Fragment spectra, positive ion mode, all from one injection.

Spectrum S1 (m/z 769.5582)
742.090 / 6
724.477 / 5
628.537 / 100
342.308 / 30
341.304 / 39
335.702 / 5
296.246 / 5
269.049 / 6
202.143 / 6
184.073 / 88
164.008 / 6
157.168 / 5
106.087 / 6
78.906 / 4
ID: Losses from the precursor: C2H8NO4P to 628.537. By mass alone: 106.087 C4H12NO2+.

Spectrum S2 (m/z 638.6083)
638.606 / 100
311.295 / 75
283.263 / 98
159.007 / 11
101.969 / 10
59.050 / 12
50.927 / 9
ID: Best ion formula, uncertain: C40H80NO4+. Confidence 0.85.
Peak assignments: 59.050 C3H7O+; 283.263 C18H35O2+; 311.295 C20H39O2+; 638.606 C40H80NO4+ precursor

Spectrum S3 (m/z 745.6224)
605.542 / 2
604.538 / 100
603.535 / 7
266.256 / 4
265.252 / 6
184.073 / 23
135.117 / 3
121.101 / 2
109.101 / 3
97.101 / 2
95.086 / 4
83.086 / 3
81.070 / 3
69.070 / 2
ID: Best ion formula, uncertain: C42H86N2O6P+.

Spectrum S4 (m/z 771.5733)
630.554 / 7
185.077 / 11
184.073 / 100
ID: Composition C43H81NO8P+; not identified further. What was isolated is the M+1 isotope of that ion. Confidence 0.97.

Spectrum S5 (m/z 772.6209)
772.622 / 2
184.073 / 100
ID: C44H87NO7P+; most likely C44H86NO7P as [M+H]+. No structure assigned. Class: Glycerophospholipids. Confidence 0.84.
Peak assignments: 184.073 C5H15NO4P+; 772.622 C44H87NO7P+ precursor

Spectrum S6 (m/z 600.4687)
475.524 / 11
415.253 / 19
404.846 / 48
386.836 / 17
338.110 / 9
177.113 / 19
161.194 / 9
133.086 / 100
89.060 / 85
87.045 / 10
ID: [M+NH4]+ of C30H62O10; probably Polidocanol, CCCCCCCCCCCCOCCOCCOCCOCCOCCOCCOCCOCCOCCO or a near isomer. Confidence 0.86.
Chance of each structure for C30H62O10 [M+NH4]+: Polidocanol, CCCCCCCCCCCCOCCOCCOCCOCCOCCOCCOCCOCCOCCO: 0.86; not listed: 0.14
Peak assignments: 87.045 C4H7O2+; 89.060 C4H9O2+; 133.086 C6H13O3+; 177.113 C8H17O4+; 415.253 C18H39O10+ (loss of C12H27N)

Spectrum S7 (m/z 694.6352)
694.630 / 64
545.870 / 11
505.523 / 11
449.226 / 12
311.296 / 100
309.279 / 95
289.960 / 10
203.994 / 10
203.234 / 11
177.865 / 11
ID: Formula candidates: C43H84NO5+, score 0.55. Under C43H84NO5+: main product ions: 311.296 C20H39O2+, 309.279 C20H37O2+.

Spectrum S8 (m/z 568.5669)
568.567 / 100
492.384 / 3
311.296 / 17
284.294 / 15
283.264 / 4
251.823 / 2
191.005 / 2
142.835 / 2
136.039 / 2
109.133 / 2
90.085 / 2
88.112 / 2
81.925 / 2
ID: Best ion formula, uncertain: C36H74NO3+. Confidence 0.63.
Peak assignments: 88.112 C5H14N+; 283.264 C18H35O2+; 284.294 C18H38NO+; 311.296 C20H39O2+; 568.567 C36H74NO3+ precursor

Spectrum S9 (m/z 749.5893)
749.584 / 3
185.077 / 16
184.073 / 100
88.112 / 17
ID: Probably PC 33:0, C41H82NO8P, as [M+H]+. What was isolated is the M+1 isotope of that ion. Confidence 0.90.

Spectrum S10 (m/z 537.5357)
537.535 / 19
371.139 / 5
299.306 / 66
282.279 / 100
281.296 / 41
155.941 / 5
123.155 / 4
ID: [M+H]+ of C34H68N2O2; probably N-[2-(hexadecanoylamino)ethyl]hexadecanamide, CCCCCCCCCCCCCCCC(=O)NCCNC(=O)CCCCCCCCCCCCCCC or a near isomer. Class: Fatty Acyls. Confidence 0.72.
Chance of each structure for C34H68N2O2 [M+H]+: N-[2-(hexadecanoylamino)ethyl]hexadecanamide, CCCCCCCCCCCCCCCC(=O)NCCNC(=O)CCCCCCCCCCCCCCC: 0.72; 2-hexyl-N-[2-(2-hexyldecanoylamino)ethyl]decanamide, CCCCCCCCC(CCCCCC)C(=O)NCCNC(=O)C(CCCCCC)CCCCCCCC: 0.04; not listed: 0.24
Peak assignments: 281.296 C18H37N2+; 282.279 C18H36NO+; 299.306 C18H39N2O+; 537.535 C34H69N2O2+ precursor

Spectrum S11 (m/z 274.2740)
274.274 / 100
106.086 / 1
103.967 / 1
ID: Composition C16H36NO2+; not identified further. This scan alone may not settle the call. Confidence 0.90.
Peak assignments: 106.086 C4H12NO2+ (loss of C12H24); 274.274 C16H36NO2+ precursor

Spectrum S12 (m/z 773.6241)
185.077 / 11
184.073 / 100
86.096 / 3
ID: Probably PC O-36:2, C44H86NO7P, as [M+H]+. What was isolated is the M+1 isotope of that ion. Confidence 0.78.

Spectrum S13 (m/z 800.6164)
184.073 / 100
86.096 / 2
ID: Best ion formula, uncertain: C45H87NO8P+. Confidence 0.87.
Peak assignments: 184.073 C5H15NO4P+

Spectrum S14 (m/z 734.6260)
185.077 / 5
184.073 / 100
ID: Lipid SM 36:0;O2 (C41H85N2O6P, [M+H]+); chains and positions are not fixed. What was isolated is the M+1 isotope of that ion. Confidence 0.93.

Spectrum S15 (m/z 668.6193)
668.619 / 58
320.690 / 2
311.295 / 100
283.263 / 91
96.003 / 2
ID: Best ion formula, uncertain: C41H82NO5+. Confidence 0.77.
Peak assignments: 283.263 C18H35O2+; 311.295 C20H39O2+; 668.619 C41H82NO5+ precursor

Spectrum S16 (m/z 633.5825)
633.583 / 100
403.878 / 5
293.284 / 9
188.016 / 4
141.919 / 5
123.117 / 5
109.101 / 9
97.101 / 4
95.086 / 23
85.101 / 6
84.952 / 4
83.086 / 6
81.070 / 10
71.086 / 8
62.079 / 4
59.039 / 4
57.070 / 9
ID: Best ion formula, uncertain: C41H77O4+. Class: Glycerolipids. Confidence 0.81.
Peak assignments: 57.070 C4H9+; 71.086 C5H11+; 81.070 C6H9+; 83.086 C6H11+; 85.101 C6H13+; 95.086 C7H11+; 97.101 C7H13+; 109.101 C8H13+; 123.117 C9H15+; 293.284 C20H37O+; 633.583 C41H77O4+ precursor

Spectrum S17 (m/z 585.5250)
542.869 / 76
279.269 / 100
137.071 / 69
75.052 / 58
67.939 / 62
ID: Best ion formula, uncertain: C39H69O3+. This ion alone may not settle the call. Much of the strong signal is not assigned to this ion.

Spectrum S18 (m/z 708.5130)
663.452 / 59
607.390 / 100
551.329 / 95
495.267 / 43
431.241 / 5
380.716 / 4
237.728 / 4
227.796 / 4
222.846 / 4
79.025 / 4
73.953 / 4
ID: Formula candidates: C44H71NO4P+, score 0.12.

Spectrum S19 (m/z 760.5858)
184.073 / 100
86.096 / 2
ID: C42H83NO8P+; most likely C42H82NO8P as [M+H]+. No structure assigned. Class: Glycerophospholipids. This scan alone may not settle the call. Confidence 0.88.
Peak assignments: 184.073 C5H15NO4P+

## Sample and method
Organism: Homo sapiens
Instrument: Thermo Q Exactive Orbitrap
Study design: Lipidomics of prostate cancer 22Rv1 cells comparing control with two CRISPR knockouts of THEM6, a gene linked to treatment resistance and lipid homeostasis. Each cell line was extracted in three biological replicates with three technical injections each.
This injection: extract: butanol-methanol 1:1; material: prostate cancer cells; strain: 22Rv1; genotype: wild type control; condition: 22rv1_CTL
Data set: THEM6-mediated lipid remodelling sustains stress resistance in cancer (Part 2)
